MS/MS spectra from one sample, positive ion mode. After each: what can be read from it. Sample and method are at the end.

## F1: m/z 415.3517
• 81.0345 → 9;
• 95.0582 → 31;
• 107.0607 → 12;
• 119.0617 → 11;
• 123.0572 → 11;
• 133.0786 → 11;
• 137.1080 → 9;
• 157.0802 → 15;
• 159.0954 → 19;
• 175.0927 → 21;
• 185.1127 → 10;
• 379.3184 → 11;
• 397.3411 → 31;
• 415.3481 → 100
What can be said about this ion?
Precursor loses H2O to 397.3411. Small ions: 107.0607 C6H7N2+. No confident formula. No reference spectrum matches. Retention time: 519 s.

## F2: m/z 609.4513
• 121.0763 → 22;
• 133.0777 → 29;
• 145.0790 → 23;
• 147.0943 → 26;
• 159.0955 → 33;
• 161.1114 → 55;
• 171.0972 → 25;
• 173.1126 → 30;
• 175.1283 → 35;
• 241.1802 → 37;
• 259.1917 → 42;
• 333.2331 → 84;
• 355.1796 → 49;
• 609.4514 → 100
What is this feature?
No confident formula. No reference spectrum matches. Retention time: 522 s.

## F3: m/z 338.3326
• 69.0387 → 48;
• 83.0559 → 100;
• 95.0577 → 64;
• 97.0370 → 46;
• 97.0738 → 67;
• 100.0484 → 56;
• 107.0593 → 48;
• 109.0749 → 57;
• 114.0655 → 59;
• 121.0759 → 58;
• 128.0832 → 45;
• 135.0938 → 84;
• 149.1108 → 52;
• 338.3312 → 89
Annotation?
No confident formula. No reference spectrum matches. Retention time: 525 s.

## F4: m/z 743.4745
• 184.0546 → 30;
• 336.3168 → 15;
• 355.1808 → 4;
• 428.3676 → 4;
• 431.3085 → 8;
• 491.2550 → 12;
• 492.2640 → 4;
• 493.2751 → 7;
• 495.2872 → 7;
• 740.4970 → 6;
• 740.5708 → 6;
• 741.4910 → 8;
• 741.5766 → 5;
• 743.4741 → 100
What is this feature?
No confident formula. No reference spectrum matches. Retention time: 527 s.

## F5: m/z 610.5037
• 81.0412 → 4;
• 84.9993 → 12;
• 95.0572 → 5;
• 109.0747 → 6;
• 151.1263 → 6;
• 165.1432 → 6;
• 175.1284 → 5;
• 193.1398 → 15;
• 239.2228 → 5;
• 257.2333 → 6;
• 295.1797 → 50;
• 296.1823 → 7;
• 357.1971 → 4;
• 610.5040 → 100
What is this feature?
No confident formula. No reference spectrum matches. Retention time: 536 s.

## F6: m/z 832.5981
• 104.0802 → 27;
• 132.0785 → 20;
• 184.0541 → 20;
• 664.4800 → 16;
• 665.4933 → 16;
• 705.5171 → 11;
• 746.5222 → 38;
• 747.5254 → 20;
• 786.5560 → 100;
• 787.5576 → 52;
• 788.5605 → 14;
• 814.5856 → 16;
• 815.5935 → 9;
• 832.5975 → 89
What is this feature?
Precursor loses H2O to 814.5856, C2H6O to 786.5560. No confident formula. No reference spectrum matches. Retention time: 537 s.

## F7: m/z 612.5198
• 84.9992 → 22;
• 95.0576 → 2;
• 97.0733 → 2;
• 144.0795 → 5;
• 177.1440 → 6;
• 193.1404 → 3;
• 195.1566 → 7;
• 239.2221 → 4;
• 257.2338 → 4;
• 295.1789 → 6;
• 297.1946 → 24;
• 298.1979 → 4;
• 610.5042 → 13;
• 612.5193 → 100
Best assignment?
No confident formula. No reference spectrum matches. Retention time: 541 s.

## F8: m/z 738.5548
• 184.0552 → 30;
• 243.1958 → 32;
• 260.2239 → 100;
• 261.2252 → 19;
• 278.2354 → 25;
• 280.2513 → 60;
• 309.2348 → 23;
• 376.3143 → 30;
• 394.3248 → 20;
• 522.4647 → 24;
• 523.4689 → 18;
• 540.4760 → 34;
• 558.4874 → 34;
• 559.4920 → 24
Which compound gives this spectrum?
No confident formula. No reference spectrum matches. Retention time: 549 s.

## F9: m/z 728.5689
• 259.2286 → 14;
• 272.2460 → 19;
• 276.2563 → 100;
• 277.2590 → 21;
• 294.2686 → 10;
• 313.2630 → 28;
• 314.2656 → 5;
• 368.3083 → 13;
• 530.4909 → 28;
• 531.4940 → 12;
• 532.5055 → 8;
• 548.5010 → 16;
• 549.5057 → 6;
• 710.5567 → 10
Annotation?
Best ion formula, uncertain: C41H78NO9+. This scan alone may not settle the call. Some main peaks are unassigned, so the spectrum may be mixed. Retention time: 554 s.

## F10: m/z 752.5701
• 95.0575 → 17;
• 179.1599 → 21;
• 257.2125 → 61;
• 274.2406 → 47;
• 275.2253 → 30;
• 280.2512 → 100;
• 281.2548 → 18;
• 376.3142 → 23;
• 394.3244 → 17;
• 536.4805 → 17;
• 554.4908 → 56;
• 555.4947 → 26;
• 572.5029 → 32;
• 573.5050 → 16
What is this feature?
No confident formula. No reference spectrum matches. Retention time: 562 s.

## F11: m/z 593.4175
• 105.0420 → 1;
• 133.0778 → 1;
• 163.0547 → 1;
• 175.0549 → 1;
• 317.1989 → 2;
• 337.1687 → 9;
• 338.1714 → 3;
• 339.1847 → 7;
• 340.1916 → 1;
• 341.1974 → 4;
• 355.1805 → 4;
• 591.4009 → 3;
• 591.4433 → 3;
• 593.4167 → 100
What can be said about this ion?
Small ions: 163.0547 C13H7+. No confident formula. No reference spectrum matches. Retention time: 573 s.

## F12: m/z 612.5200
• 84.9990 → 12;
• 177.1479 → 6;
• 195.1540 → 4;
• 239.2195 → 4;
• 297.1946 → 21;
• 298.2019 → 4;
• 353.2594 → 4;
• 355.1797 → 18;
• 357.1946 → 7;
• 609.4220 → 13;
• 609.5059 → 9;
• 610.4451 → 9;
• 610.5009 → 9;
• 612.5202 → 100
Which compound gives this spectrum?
No confident formula. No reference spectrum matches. Retention time: 580 s.

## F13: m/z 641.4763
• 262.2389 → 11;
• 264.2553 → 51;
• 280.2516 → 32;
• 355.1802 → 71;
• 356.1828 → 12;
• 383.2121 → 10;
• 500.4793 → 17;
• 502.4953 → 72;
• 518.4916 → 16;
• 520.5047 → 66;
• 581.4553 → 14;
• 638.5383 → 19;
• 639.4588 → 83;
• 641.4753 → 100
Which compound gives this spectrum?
Precursor loses C2H4O2 to 581.4553. No confident formula. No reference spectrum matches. Retention time: 602 s.

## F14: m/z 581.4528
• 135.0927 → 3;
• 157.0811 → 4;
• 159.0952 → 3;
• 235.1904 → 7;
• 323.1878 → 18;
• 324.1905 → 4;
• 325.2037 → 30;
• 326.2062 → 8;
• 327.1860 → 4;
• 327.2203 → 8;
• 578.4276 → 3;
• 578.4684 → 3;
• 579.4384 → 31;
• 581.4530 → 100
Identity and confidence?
No confident formula. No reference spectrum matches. Retention time: 602 s.

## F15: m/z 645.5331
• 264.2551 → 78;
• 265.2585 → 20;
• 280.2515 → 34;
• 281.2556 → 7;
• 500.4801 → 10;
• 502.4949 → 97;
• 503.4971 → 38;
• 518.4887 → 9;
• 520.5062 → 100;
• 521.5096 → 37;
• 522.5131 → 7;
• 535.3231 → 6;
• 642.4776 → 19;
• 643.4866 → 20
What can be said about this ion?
Candidate ion formulas, none certain: C38H69N4O4+ (score 0.11, explains 63%). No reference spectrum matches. Retention time: 604 s.

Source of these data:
Sample origin: Sarcophyton glaucum
Mass spectrometer: maXis
Sample metadata: extract: dichloromethane-methanol (1:1); material: soft coral, dried; method: C18 reverse phase, ESI positive, maXis; setting: marine, 5-30 m depth
Project: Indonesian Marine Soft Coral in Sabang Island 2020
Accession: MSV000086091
